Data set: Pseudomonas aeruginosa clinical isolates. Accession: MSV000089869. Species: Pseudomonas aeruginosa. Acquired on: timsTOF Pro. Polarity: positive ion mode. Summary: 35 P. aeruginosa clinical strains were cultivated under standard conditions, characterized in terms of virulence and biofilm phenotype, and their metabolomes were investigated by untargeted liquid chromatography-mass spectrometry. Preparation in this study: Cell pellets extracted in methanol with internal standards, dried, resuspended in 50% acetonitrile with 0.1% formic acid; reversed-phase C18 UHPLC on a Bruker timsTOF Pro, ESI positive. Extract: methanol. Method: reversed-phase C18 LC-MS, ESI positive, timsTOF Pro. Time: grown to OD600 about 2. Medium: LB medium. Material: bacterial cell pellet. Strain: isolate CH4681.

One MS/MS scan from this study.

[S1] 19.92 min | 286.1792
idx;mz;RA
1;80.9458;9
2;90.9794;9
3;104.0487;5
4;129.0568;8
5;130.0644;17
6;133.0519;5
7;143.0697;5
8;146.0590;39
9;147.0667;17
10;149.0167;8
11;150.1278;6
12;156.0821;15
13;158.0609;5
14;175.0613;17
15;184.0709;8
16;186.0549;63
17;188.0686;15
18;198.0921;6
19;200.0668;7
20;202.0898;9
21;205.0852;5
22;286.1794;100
Fragments with one fitting formula: 150.1278 C10H16N+, 147.0667 C7H7N4+.
